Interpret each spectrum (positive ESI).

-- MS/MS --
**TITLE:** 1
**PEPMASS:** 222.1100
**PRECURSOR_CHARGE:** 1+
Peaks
120.0808 / 100.0 = C8H10N+
166.0863 / 76.9 = C9H12NO2+ (loss of C3H4O)
222.1124 / 45.5 = precursor
177.1026 / 28.2
58.0656 / 21.0 = C3H8N+
178.1226 / 18.3 = C11H16NO+ (loss of CO2)
119.0491 / 18.1 = C8H7O+
149.0234 / 17.0 = C8H5O3+ (loss of C4H11N)
87.0442 / 16.0 = C4H7O2+
137.1071 / 14.2
-> Tentatively 3-phenyl-2-(propanoylamino)propanoic acid, CCC(=O)NC(Cc1ccccc1)C(=O)O or a related isomer (C12H15NO3, [M+H]+). Likely class: Carboxylic acids and derivatives. Estimated probability 0.60. Observed at 65 s.

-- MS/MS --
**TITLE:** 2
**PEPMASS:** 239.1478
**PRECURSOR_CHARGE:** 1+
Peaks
89.0599 / 100.0 = C4H9O2+
133.0860 / 35.0 = C6H13O3+
194.1291 / 31.5
179.1183 / 26.9
161.1077 / 14.9
216.9158 / 11.8
152.0705 / 11.2
239.1473 / 9.8 = precursor
163.0753 / 9.6
194.0814 / 9.5
-> Tentatively pentaethylene glycol, OCCOCCOCCOCCOCCO or a related isomer (C10H22O6, [M+H]+). Estimated probability 0.58. Observed at 72 s.
Possible structures for C10H22O6 [M+H]+ (probability): pentaethylene glycol, OCCOCCOCCOCCOCCO (0.45); other (0.55)

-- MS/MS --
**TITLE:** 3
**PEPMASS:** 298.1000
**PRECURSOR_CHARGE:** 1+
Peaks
136.0619 / 100.0 = C5H6N5+
298.0980 / 5.6 = precursor
137.0658 / 4.1
84.0809 / 3.5
283.0298 / 2.9
236.1283 / 2.5
122.0715 / 2.5
97.0285 / 2.2
61.0112 / 2.1
86.0966 / 2.1
-> Tentatively 5'-methylthioadenosine, CSCC1OC(n2cnc3c(N)ncnc32)C(O)C1O or a related isomer (C11H15N5O3S, [M+H]+). Estimated probability 0.55. Observed at 73 s.

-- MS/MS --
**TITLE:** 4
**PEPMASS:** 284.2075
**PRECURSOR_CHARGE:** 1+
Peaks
239.1490 / 100.0 = C10H23O6+ (loss of C2H7N)
89.0599 / 81.6 = C4H9O2+
133.0858 / 46.8 = C6H13O3+
183.1132 / 42.3
83.0605 / 34.0
84.0812 / 20.6
70.0656 / 19.7
86.0968 / 19.7
239.0855 / 17.9
71.0860 / 10.5 = C5H11+
-> Ion formula C12H30NO6+; adduct and structure open. Likely class: Organooxygen compounds. A better scan would help confirm this. Estimated probability 0.96. Observed at 69 s.

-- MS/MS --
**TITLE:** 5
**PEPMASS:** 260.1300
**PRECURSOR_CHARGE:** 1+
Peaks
86.0966 / 100.0 = C5H12N+
132.1020 / 74.4 = C6H14NO2+
84.0810 / 30.0 = C5H10N+
57.0704 / 24.6 = C4H9+
189.1235 / 22.8
84.0446 / 20.2 = C4H6NO+
99.0442 / 18.4 = C5H7O2+
72.0811 / 13.0 = C4H10N+
130.0501 / 12.3 = C5H8NO3+
198.1119 / 10.0 = C10H16NO3+ (loss of C2H6S)
-> Ion formula probably C12H22NO3S+. The call may need more than this one scan. Estimated probability 0.64. Observed at 70 s.

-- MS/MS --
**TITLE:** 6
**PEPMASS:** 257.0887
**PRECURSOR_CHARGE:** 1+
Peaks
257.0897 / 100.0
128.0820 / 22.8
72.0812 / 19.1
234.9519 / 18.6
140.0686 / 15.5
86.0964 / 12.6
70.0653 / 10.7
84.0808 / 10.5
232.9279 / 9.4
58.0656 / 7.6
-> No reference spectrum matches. No formula scored well. Small ions: 86.0964 C5H12N+, 84.0808 C5H10N+, 72.0812 C4H10N+, 70.0653 C4H8N+, 58.0656 C3H8N+. Observed at 66 s.

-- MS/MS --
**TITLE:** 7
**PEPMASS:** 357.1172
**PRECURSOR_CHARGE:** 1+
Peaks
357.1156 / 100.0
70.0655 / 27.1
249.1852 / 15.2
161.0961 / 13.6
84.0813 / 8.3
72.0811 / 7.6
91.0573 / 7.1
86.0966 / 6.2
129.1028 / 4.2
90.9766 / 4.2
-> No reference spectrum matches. No formula scored well. Small ions: 86.0966 C5H12N+, 84.0813 C5H10N+, 72.0811 C4H10N+, 70.0655 C4H8N+. Observed at 70 s.

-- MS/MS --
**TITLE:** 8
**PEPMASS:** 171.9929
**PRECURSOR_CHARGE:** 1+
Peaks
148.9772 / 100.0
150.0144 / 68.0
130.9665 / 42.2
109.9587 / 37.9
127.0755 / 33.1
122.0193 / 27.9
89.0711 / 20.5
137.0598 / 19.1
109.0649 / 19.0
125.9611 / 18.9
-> Reads as inorganic or metal-containing ion. A better scan would help confirm this. Estimated probability 0.78. Observed at 73 s.

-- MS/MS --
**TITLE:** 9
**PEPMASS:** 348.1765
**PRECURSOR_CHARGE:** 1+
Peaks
189.0869 / 100.0 = C7H13N2O4+
217.0821 / 88.7 = C8H13N2O5+
126.0551 / 36.2 = C6H8NO2+
86.0966 / 35.8 = C5H12N+
171.0763 / 33.7 = C7H11N2O3+
154.0496 / 29.3 = C7H8NO3+
144.0655 / 28.6 = C6H10NO3+
132.1021 / 26.1 = C6H14NO2+
60.0448 / 23.9 = C2H6NO+
74.0606 / 12.9 = C3H8NO+
-> Tentatively Thr-Asp-Ile, CCC(C)C(NC(=O)C(CC(=O)O)NC(=O)C(N)C(C)O)C(=O)O or a related isomer (C14H25N3O7, [M+H]+). A better scan would help confirm this. Estimated probability 0.51. Observed at 65 s.
Possible structures for C14H25N3O7 [M+H]+ (probability): Thr-Asp-Ile, CCC(C)C(NC(=O)C(CC(=O)O)NC(=O)C(N)C(C)O)C(=O)O (0.24); Thr-Asp-Leu, CC(C)CC(NC(=O)C(CC(=O)O)NC(=O)C(N)C(C)O)C(=O)O (0.08); other (0.68)

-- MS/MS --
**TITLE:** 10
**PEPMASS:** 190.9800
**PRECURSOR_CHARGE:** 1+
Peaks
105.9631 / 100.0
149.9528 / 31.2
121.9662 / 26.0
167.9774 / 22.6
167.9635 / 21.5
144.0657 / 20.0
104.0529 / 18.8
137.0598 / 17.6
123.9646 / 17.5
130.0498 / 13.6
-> Reads as inorganic or metal-containing ion. Estimated probability 0.80. Observed at 67 s.

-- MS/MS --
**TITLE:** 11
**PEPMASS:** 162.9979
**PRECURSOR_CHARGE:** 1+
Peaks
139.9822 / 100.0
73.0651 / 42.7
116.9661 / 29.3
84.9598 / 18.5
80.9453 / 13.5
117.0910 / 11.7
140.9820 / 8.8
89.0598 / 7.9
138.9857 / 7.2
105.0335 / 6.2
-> Reads as inorganic or metal-containing ion. Estimated probability 0.80. Observed at 65 s.

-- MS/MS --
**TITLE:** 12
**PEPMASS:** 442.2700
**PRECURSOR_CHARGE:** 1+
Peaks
230.1138 / 100.0 = C9H16N3O4+
70.0654 / 56.9 = C4H8N+
86.0967 / 17.8 = C5H12N+
99.0443 / 7.4 = C5H7O2+
213.0867 / 7.1 = C9H13N2O4+
133.0607 / 6.1 = C4H9N2O3+
72.0813 / 5.8 = C4H10N+
185.1643 / 5.6 = C10H21N2O+
231.1173 / 5.2
313.9507 / 4.0
-> Ion formula probably C20H36N5O6+. A better scan would help confirm this. Estimated probability 0.55. Observed at 66 s.

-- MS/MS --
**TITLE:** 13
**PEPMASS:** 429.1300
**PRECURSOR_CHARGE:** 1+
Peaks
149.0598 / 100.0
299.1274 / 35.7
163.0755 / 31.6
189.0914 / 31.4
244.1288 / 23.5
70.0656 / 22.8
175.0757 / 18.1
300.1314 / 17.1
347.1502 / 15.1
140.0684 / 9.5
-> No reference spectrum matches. No formula scored well. Small ions: 70.0656 C4H8N+. Observed at 72 s.

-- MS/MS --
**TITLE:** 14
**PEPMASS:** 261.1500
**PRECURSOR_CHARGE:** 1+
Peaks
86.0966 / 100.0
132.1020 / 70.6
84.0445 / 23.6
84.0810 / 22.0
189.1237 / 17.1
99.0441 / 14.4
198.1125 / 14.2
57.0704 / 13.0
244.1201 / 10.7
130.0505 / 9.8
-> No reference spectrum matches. No formula scored well. Small ions: 86.0966 C5H12N+, 84.0810 C5H10N+, 84.0445 C4H6NO+, 57.0704 C4H9+. Observed at 70 s.

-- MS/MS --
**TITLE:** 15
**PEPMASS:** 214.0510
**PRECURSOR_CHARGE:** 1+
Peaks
214.0517 / 100.0 = precursor
141.0003 / 93.7 = C6H5O2S+ (loss of CH8NNaO)
155.0709 / 71.2
95.0491 / 68.4 = C6H7O+
105.0699 / 59.9
151.0755 / 54.5
95.0855 / 52.0 = C7H11+
196.0964 / 51.5
137.0596 / 51.3
84.0809 / 49.6 = C5H10N+
-> Tentatively N-acetyl-dl-methionine, CSCCC(NC(C)=O)C(=O)O (C7H13NO3S, [M+Na]+). This ion alone may not settle the call. Estimated probability 0.51. Observed at 72 s.

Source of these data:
Source: Rattus norvegicus
Instrument: Q Exactive
Study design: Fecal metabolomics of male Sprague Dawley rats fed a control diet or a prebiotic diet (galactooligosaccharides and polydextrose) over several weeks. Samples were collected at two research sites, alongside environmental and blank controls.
Sample metadata: material: feces
Project: ONR RatStudy
